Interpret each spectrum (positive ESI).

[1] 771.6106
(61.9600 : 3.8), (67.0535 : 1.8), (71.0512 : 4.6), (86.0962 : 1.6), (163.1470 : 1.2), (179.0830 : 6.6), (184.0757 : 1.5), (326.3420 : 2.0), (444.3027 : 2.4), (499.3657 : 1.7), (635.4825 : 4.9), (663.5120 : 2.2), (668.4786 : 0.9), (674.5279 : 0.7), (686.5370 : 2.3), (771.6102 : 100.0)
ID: Low-mass fragments fit 86.0962 C5H12N+, 67.0535 C5H7+. RT = 765 s

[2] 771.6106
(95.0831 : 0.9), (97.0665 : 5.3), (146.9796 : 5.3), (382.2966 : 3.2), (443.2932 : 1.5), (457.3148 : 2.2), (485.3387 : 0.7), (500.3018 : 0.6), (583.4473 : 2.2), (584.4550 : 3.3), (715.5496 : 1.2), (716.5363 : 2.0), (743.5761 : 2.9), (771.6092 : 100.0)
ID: Neutral losses: C2H4 to 743.5761, C4H8 to 715.5496. RT = 765 s

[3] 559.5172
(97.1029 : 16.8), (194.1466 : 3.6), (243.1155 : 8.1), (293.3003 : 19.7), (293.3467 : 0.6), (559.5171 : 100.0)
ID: Ion formula probably C34H68N2NaO2+. Another ion of the same compound would help confirm this. RT = 765 s

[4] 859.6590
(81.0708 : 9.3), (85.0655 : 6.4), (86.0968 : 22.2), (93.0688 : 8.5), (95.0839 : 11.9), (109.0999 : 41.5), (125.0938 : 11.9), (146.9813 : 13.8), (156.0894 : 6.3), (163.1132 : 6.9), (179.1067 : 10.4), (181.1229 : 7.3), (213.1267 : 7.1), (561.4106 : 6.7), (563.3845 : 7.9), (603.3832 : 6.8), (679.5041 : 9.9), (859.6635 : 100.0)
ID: Low-mass fragments fit 86.0968 C5H12N+, 85.0655 C5H9O+. RT = 766 s

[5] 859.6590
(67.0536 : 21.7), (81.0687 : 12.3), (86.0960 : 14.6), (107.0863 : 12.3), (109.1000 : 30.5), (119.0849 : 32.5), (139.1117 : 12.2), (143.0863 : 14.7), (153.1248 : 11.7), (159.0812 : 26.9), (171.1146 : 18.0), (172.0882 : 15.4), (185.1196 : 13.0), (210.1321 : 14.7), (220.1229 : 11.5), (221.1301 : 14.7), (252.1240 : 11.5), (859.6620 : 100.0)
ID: Low-mass fragments fit 143.0863 C11H11+, 139.1117 C9H15O+, 119.0849 C9H11+, 107.0863 C8H11+, 86.0960 C5H12N+, 67.0536 C5H7+. Possible markers: 86.0960 (leucine or isoleucine immonium). RT = 766 s

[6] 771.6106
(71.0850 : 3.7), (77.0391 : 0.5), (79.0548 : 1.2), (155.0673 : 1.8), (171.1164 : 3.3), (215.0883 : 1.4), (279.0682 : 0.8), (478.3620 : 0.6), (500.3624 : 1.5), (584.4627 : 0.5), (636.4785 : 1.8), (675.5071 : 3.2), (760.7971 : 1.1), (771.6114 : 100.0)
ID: Low-mass fragments fit 171.1164 C13H15+, 79.0548 C6H7+, 77.0391 C6H5+, 71.0850 C5H11+. RT = 766 s

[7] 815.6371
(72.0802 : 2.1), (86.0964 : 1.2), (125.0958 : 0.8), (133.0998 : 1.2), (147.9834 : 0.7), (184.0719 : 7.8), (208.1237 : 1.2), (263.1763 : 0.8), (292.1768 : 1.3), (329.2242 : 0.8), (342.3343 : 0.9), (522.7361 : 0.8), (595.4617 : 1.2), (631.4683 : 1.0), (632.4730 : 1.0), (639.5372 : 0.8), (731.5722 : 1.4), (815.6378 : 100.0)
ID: Low-mass fragments fit 86.0964 C5H12N+, 72.0802 C4H10N+. RT = 767 s

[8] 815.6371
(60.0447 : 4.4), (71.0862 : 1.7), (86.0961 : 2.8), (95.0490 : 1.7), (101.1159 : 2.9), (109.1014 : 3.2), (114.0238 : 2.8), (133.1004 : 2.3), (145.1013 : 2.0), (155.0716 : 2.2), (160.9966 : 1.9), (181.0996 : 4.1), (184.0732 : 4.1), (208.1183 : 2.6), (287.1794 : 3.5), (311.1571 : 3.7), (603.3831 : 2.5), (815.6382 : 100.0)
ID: Low-mass fragments fit 145.1013 C11H13+, 133.1004 C10H13+, 109.1014 C8H13+, 86.0961 C5H12N+, 71.0862 C5H11+, 60.0447 C2H6NO+. RT = 767 s

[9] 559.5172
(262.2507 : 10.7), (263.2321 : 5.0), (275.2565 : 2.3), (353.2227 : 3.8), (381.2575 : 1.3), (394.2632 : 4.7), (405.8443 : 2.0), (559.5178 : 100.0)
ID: Ion formula C34H68N2NaO2+; adduct and structure open. Another ion of the same compound would help confirm this. RT = 767 s

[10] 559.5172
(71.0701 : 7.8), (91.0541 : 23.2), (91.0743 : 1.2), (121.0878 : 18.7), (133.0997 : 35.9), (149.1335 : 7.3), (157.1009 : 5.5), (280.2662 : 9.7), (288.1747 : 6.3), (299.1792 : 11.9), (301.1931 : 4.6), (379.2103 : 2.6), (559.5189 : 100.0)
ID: Ion formula C34H68N2NaO2+; adduct and structure open. Another ion of the same compound would help confirm this. RT = 767 s

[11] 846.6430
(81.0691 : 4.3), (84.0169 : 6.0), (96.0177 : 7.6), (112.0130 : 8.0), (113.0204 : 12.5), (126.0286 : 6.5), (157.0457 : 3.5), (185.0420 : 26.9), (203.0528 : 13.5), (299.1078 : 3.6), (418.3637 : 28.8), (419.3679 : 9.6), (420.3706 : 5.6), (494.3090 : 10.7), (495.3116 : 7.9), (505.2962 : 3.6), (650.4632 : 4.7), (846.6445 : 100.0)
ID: Low-mass fragments fit 81.0691 C6H9+. RT = 768 s

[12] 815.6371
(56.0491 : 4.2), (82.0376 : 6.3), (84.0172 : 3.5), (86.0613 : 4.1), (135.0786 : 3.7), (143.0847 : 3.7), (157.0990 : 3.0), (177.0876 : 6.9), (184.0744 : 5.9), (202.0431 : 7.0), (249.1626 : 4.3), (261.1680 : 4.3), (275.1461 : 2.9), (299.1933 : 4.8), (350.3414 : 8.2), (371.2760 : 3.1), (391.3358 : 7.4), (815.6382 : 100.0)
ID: Low-mass fragments fit 143.0847 C11H11+, 56.0491 C3H6N+. RT = 768 s

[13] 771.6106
(104.0440 : 1.0), (249.1611 : 1.2), (287.1970 : 1.1) [C17H28NaO2+], (307.1648 : 1.0), (518.3547 : 0.8) [C29H51NaO6+•], (685.5316 : 0.9), (715.6245 : 0.6), (771.6107 : 100.0) [precursor]
ID: Ion formula probably C46H84NaO7+. Another ion of the same compound would help confirm this. RT = 769 s

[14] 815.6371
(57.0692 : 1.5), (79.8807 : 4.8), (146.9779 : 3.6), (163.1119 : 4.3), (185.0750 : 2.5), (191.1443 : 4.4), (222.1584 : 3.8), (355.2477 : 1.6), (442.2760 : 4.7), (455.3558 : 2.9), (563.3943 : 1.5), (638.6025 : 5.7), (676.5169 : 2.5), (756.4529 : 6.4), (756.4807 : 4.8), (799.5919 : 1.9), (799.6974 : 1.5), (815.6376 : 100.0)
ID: Low-mass fragments fit 163.1119 C11H15O+, 57.0692 C4H9+. RT = 769 s

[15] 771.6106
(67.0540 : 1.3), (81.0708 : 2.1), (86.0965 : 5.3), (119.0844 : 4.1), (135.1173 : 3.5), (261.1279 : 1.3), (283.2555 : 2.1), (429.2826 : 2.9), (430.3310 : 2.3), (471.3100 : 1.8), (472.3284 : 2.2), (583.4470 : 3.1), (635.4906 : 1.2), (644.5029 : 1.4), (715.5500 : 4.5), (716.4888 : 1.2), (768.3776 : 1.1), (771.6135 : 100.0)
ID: Neutral losses: C4H8 to 715.5500. Low-mass fragments fit 135.1173 C10H15+, 86.0965 C5H12N+, 67.0540 C5H7+. RT = 770 s

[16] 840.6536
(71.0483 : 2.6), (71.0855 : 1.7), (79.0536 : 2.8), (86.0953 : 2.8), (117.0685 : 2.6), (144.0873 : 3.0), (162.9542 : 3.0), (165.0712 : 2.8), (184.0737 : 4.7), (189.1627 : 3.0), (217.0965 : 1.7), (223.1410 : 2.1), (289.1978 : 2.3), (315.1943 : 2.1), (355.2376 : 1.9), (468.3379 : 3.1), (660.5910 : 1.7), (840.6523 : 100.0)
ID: Neutral losses: C6H12O6 to 660.5910. Low-mass fragments fit 79.0536 C6H7+, 71.0855 C5H11+. RT = 770 s

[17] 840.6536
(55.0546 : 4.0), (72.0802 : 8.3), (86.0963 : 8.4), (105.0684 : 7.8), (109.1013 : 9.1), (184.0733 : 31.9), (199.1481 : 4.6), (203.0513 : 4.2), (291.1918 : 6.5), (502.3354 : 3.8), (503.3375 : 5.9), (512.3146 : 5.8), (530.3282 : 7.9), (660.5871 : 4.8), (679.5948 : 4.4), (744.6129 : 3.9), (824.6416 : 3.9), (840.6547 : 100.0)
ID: Neutral losses: C6H12O6 to 660.5871. Low-mass fragments fit 109.1013 C8H13+, 86.0963 C5H12N+, 72.0802 C4H10N+, 55.0546 C4H7+. RT = 770 s

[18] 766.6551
(87.0434 : 41.4) [C4H7O2+], (89.0594 : 75.5), (90.0620 : 29.8), (117.0705 : 19.6) [C9H9+], (131.0704 : 17.9) [C6H11O3+], (133.0845 : 44.7), (175.0939 : 20.9), (177.1115 : 41.0), (184.0727 : 22.0), (201.1589 : 23.8), (203.1788 : 28.6) [C15H23+], (219.1200 : 23.1), (221.1358 : 36.7), (283.1763 : 100.0) [C12H27O7+], (511.4828 : 15.0), (749.6274 : 59.4) [C46H85O7+ (NH3 lost)], (750.6328 : 21.8), (766.6525 : 57.4) [precursor]
ID: Likely the lipid HexCer 40:1;O2 (C46H89NO8, [M+H-H2O]+). A better scan would help confirm this. RT = 770 s

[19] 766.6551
(55.0550 : 33.0) [C4H7+], (67.0545 : 33.3) [C5H7+], (69.0700 : 32.9) [C5H9+], (79.0540 : 44.0) [C6H7+], (83.0839 : 26.9), (86.0967 : 18.5) [C5H12N+], (89.0593 : 100.0), (91.0537 : 19.6) [C7H7+], (93.0684 : 19.3), (95.0856 : 29.7) [C7H11+], (106.0726 : 19.9), (109.0650 : 33.1) [C7H9O+], (109.1019 : 16.7) [C8H13+], (119.0852 : 77.4) [C9H11+], (132.0947 : 27.1), (134.1037 : 21.1), (203.1007 : 19.7), (497.3558 : 29.3)
ID: Tentatively the lipid HexCer 40:1;O2 (C46H89NO8, [M+H-H2O]+). RT = 771 s

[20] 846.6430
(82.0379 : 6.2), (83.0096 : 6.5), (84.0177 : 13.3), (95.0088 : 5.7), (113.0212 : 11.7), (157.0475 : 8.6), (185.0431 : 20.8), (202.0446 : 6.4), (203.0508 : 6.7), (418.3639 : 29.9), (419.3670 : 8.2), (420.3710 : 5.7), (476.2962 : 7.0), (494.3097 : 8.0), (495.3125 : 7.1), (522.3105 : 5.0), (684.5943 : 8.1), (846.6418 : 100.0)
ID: Unassigned. RT = 771 s

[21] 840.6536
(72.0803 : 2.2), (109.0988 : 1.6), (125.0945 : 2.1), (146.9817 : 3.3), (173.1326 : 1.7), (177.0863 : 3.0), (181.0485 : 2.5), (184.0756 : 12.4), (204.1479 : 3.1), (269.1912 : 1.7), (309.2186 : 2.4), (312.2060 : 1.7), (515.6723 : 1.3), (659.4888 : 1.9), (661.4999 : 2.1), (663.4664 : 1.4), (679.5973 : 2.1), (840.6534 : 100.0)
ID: Low-mass fragments fit 173.1326 C13H17+, 72.0803 C4H10N+. RT = 771 s

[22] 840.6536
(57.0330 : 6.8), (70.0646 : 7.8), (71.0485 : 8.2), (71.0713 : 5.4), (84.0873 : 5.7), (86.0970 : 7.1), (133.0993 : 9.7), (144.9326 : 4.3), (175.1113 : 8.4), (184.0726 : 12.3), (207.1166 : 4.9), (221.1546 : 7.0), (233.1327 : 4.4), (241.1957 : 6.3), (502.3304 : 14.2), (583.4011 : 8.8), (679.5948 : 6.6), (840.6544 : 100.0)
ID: Low-mass fragments fit 86.0970 C5H12N+, 70.0646 C4H8N+, 57.0330 C3H5O+. Possible markers: 70.0646 (proline immonium). RT = 771 s

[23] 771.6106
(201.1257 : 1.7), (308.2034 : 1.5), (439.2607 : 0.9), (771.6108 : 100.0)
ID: Ion formula probably C46H84NaO7+. Another ion of the same compound would help confirm this. RT = 771 s

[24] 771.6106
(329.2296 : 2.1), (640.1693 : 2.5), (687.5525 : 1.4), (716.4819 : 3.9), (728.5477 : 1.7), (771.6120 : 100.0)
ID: Ion formula probably C46H84NaO7+. Another ion of the same compound would help confirm this. RT = 772 s

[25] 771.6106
(105.0689 : 3.4) [C8H9+], (145.1013 : 8.2) [C11H13+], (155.0649 : 1.3), (168.0620 : 7.7), (184.0723 : 0.7), (305.2193 : 1.9), (374.2678 : 5.2), (383.2126 : 1.9), (397.2683 : 8.1), (443.3387 : 3.0) [C25H47O6+], (517.3480 : 5.4) [C29H50NaO6+], (592.4968 : 2.0), (640.5608 : 2.2), (685.5337 : 13.8) [C41H74NaO6+ (C5H10O lost)], (687.5442 : 3.3), (713.4514 : 1.6), (771.6107 : 100.0) [precursor]
ID: Ion formula probably C46H84NaO7+. Another ion of the same compound would help confirm this. RT = 772 s

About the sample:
Species: Tunicata
Instrument: 6545 Q-TOF LC/MS
Preparation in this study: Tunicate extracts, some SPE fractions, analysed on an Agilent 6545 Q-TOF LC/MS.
Method: Agilent 6545 Q-TOF LC/MS
Material: tunicate
Dataset: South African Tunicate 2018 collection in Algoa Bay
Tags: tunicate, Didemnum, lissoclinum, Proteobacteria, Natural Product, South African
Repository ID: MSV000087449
